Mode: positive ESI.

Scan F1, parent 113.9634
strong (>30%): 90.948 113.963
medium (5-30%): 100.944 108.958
Reads as iron adduct ion (FeC2H4NO+). A better scan would help confirm this. RT 668 s.

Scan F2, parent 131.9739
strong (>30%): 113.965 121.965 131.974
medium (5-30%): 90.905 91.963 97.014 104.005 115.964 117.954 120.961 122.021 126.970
Likely inorganic or metal-containing ion. RT 668 s.

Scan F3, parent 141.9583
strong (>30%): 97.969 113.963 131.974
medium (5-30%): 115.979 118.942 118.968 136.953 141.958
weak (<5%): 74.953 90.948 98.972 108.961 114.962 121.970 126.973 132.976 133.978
Likely inorganic or metal-containing ion. RT 668 s.

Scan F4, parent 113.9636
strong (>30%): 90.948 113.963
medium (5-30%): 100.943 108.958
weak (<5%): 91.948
Reads as iron adduct ion (FeC2H4NO+). RT 669 s.

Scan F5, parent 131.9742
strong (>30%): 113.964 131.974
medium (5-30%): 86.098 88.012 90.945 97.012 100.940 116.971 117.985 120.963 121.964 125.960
Likely inorganic or metal-containing ion. RT 669 s.

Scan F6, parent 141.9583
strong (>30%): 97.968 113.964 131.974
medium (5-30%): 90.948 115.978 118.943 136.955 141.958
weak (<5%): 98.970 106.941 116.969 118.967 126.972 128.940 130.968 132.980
Likely inorganic or metal-containing ion. RT 669 s.

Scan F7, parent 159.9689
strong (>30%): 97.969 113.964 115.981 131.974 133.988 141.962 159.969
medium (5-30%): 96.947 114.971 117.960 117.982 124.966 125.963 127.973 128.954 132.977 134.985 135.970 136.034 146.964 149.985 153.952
Likely inorganic or metal-containing ion. RT 670 s.

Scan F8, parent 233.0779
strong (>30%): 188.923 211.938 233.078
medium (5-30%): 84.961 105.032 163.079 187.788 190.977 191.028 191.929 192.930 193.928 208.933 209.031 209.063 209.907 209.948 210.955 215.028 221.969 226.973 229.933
Best ion formula, uncertain: C11H14NaO4+. Another ion of the same compound would help confirm this. Some main peaks are unassigned, so the spectrum may be mixed. RT 675 s.

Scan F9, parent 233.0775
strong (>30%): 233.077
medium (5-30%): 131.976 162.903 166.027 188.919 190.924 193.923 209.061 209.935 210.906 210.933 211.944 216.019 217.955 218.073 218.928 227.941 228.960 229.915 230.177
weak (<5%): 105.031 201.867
Best ion formula, uncertain: C11H14NaO4+. Another ion of the same compound would help confirm this. RT 677 s.

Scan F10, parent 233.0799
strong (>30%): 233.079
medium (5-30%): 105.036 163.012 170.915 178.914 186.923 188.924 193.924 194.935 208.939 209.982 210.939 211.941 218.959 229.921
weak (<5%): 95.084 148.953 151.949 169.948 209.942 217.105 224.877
Best ion formula, uncertain: C13H13O4+. A better scan would help confirm this. RT 677 s.

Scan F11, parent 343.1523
strong (>30%): 163.074 [C10H11O2+]
medium (5-30%): 105.032 136.928 160.131 164.075 220.061 235.032 254.841 254.895 257.921 266.897 280.863 285.902 311.961 313.221 316.861 318.839 319.857 319.988 321.868 328.817 338.342
Tentatively Di(propylene glycol) dibenzoate, CC(COCC(C)OC(=O)c1ccccc1)OC(=O)c1ccccc1 or a related isomer (C20H22O5, [M+H]+). RT 679 s.
Possible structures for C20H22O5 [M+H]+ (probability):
  Di(propylene glycol) dibenzoate, CC(COCC(C)OC(=O)c1ccccc1)OC(=O)c1ccccc1, p=0.42
  not listed, p=0.58

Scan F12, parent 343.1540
strong (>30%): 105.033 [C7H5O+] 163.076 [C10H11O2+]
medium (5-30%): 106.037 129.998 149.062 155.945 164.076 170.957 226.888 264.864 272.884 274.324 278.880 300.871 307.888 312.372 329.925 330.851 338.858
weak (<5%): 121.964 242.893 331.220
[M+H]+ of C20H22O5; best candidate, uncertain: Di(propylene glycol) dibenzoate, CC(COCC(C)OC(=O)c1ccccc1)OC(=O)c1ccccc1. Likely class: Benzene and substituted derivatives. RT 684 s.
Possible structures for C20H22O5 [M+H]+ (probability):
  Di(propylene glycol) dibenzoate, CC(COCC(C)OC(=O)c1ccccc1)OC(=O)c1ccccc1, p=0.52
  3-(3-benzoyloxypropoxy)propyl benzoate, O=C(OCCCOCCCOC(=O)c1ccccc1)c1ccccc1, p=0.06
  2-(2-benzoyloxypropoxy)propyl benzoate, CC(COC(=O)c1ccccc1)OCC(C)OC(=O)c1ccccc1, p=0.06
  not listed, p=0.36

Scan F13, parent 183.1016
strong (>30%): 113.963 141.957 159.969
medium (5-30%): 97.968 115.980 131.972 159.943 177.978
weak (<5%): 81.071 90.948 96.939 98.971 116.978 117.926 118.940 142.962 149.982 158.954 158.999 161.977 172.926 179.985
Likely inorganic or metal-containing ion. RT 685 s.

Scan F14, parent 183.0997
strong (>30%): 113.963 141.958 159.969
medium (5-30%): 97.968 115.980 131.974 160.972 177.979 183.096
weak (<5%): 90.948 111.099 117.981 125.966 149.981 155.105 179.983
Likely inorganic or metal-containing ion. RT 691 s.

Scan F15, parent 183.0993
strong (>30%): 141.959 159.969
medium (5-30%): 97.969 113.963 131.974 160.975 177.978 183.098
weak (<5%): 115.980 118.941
Likely inorganic or metal-containing ion. RT 694 s.

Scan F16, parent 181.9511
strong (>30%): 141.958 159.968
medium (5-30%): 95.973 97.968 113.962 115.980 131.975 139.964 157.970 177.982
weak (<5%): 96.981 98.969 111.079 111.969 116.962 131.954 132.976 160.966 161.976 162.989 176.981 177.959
Likely inorganic or metal-containing ion. RT 698 s.

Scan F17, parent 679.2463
strong (>30%): 337.102 365.136
medium (5-30%): 105.037 [C4H9OS+] 149.054 205.094 226.253 337.250 338.103 339.111 352.782 352.818 365.083 366.139 538.680 540.493 542.850 612.711 613.248 614.002 620.163 633.812 636.636
Likely formula C35H34N8O5S ([M+H]+, ion C35H35N8O5S+). RT 706 s.
Possible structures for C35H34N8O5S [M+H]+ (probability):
  [C-]#[N+]C(=Cc1cc2c(s1)-c1ccc(N(C)CCOC(=O)NCc3ccc(COc4nc(N)nc5nc[nH]c45)cc3)cc1C2(C)C)C(=O)OC, p=0.21
  COC(=O)C(C#N)=Cc1cc2c(s1)-c1ccc(N(C)CCOC(=O)NCc3ccc(COc4nc(N)nc5nc[nH]c45)cc3)cc1C2(C)C, p=0.09
  not listed, p=0.70

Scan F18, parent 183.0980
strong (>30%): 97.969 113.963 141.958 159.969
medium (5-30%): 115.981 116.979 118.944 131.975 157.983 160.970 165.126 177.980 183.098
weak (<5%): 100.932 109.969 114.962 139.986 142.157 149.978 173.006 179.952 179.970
Likely inorganic or metal-containing ion. RT 710 s.

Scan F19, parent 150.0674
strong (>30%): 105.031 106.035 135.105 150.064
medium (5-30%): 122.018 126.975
Best ion formula, uncertain: C6H13O2S+. The selected precursor is its M+1 isotope peak. RT 712 s.

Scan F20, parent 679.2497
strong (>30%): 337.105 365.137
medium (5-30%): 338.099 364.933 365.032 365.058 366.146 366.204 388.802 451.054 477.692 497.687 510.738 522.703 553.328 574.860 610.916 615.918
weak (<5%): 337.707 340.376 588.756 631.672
Formula candidates: C35H39N2O12+ 0.09. RT 723 s.

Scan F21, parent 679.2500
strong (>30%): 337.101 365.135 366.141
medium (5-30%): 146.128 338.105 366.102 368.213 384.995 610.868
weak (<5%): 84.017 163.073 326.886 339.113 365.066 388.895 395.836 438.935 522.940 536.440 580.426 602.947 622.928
Small ions: 146.128 C6H16N3O+. Formula candidates: C38H40NaO10+ 0.11. RT 744 s.

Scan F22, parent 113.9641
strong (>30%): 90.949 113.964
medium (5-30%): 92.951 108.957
Likely inorganic or metal-containing ion. RT 746 s.

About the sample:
Organism: Homo sapiens
Acquired on: maXis
Run details: material: feces
Study: Danone fermentation study
Keywords: fecal, fermentation, fermented foods
